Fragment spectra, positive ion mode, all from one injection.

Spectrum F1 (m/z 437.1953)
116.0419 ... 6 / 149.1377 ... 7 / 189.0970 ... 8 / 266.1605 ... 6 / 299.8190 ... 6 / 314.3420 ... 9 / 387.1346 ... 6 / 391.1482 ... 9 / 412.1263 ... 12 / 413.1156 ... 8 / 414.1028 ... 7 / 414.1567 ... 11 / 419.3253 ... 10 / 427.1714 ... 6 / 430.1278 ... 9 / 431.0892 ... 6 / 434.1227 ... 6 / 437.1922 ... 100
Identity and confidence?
Tentative composition C24H30NaO6+. This scan alone may not settle the call. Observed at 5.2 min.

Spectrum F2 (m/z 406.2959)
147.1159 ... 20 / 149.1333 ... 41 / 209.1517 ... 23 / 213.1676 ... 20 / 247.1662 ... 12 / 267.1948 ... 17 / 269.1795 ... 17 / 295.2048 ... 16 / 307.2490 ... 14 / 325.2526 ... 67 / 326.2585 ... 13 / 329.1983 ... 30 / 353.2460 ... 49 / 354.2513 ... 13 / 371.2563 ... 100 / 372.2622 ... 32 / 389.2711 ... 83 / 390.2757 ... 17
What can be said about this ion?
Likely formula C24H36O4 ([M+NH4]+, ion C24H40NO4+). Observed at 5.1 min.

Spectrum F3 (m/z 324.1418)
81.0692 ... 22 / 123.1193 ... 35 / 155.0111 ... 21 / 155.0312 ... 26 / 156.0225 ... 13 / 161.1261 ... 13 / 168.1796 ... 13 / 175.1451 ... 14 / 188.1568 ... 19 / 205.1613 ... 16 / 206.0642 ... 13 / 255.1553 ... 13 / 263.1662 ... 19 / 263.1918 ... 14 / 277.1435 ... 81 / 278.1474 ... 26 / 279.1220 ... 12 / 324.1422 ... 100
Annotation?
Small ions: 81.0692 C6H9+. Observed at 5.2 min.

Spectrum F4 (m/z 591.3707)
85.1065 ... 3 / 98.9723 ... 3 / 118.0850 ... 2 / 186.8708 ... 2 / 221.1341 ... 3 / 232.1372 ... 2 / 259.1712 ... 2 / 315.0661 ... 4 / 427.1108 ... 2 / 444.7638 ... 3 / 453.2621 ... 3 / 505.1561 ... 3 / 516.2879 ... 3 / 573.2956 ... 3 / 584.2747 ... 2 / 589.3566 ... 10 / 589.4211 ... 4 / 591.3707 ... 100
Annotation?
Small ions: 118.0850 C5H12NO2+. Observed at 5.3 min.

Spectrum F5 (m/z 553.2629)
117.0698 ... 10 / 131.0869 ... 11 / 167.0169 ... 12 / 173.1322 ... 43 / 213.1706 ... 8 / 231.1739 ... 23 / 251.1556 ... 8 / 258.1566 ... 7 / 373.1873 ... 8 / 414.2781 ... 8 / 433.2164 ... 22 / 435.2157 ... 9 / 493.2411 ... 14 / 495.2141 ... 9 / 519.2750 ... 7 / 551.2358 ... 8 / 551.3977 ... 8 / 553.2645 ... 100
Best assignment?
The ion is C26H42NaO11+. This scan alone may not settle the call. Observed at 5.1 min.

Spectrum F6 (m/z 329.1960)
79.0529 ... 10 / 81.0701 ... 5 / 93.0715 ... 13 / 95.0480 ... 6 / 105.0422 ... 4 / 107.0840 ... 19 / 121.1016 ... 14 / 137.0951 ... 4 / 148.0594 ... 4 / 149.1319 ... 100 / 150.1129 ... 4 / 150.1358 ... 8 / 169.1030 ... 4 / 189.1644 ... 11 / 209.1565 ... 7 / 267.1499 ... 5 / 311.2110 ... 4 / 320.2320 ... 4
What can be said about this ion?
The ion is C17H29O6+. This scan alone may not settle the call. Confidence 0.91. Observed at 5.2 min.
Annotated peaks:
189.1644: C14H21+ (C3H8O6 lost)
149.1319: C11H17+ (C6H12O6 lost)
121.1016: C9H13+
95.0480: C6H7O+
81.0701: C6H9+

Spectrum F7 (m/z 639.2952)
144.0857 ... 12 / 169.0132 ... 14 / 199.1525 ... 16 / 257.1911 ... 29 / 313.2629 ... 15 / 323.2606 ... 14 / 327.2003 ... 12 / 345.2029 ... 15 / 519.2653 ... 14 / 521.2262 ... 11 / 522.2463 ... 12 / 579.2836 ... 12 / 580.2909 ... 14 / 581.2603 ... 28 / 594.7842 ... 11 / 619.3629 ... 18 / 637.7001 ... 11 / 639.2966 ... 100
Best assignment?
Tentative composition C30H48NaO13+. This scan alone may not settle the call. Observed at 5.3 min.

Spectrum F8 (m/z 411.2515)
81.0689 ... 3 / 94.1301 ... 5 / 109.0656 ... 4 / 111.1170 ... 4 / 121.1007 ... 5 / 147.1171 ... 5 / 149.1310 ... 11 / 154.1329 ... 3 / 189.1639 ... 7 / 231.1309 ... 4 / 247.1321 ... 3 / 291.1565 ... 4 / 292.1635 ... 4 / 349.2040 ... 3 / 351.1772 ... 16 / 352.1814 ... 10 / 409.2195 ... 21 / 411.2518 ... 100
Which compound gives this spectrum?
Tentative composition C24H36NaO4+. This scan alone may not settle the call. Observed at 5.2 min.

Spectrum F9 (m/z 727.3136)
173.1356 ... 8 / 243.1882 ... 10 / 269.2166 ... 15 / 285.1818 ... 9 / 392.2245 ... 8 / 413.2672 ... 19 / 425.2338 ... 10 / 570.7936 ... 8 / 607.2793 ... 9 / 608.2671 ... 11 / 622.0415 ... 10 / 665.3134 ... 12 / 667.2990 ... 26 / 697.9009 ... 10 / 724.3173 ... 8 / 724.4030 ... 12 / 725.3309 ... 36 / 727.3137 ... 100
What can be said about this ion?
Tentative composition C33H52NaO16+. This scan alone may not settle the call. Observed at 5.4 min.

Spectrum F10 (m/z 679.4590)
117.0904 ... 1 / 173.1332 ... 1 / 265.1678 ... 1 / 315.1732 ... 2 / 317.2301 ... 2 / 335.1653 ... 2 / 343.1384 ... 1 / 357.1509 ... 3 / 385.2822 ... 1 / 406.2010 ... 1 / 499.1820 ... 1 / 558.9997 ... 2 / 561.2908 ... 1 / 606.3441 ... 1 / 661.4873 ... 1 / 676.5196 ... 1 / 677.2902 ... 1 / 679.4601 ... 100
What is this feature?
Tentative composition C33H68NaO12+. This ion alone may not settle the call. Observed at 5.3 min.

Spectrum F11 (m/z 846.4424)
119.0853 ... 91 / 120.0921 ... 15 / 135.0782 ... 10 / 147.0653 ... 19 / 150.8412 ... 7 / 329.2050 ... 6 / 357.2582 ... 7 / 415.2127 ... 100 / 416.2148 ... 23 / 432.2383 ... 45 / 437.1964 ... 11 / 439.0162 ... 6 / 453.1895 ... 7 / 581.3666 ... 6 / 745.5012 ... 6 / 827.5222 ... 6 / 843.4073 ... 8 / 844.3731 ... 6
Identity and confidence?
Small ions: 119.0853 C9H11+. Observed at 5.2 min.

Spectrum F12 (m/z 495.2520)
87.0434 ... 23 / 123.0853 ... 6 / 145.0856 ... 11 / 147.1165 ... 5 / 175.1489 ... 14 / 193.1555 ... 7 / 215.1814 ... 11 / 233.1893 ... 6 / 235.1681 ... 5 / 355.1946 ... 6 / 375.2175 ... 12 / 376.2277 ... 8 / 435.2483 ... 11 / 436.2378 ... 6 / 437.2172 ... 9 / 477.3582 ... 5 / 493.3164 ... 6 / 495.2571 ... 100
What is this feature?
Small ions: 147.1165 C11H15+, 87.0434 C4H7O2+. Observed at 5.4 min.

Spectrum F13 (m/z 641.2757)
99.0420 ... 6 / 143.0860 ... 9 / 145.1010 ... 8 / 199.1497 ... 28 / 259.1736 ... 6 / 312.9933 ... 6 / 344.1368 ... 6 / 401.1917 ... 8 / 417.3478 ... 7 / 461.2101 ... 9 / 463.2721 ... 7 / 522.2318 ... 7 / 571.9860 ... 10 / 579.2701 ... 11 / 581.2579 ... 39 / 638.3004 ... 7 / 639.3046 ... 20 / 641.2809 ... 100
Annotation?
Tentative composition C29H46NaO14+. This scan alone may not settle the call. Observed at 5.3 min.

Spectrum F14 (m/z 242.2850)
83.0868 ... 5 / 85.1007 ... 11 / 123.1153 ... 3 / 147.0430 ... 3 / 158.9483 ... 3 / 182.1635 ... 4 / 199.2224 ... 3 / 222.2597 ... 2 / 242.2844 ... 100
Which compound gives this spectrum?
The ion is C16H36N+. Observed at 5.4 min.

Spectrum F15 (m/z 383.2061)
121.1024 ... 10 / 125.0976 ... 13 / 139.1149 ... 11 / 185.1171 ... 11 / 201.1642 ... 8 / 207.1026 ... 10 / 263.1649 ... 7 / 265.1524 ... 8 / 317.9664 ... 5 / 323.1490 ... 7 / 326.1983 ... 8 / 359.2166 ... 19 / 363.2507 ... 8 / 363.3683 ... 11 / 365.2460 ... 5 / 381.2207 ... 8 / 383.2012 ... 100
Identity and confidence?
Tentative composition C18H32NaO7+. This scan alone may not settle the call. Observed at 5.4 min.

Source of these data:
Organism or sample type: Homo sapiens
Mass spectrometer: maXis impact HD
Preparation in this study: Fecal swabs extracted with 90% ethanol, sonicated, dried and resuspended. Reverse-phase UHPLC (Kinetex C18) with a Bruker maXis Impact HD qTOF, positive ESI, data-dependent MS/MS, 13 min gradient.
Material: stool (fecal swab)
Extract: 90% ethanol-water
Method: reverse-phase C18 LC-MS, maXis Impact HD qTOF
Dataset: American Gut Phase 1 - Metabolomics
MassIVE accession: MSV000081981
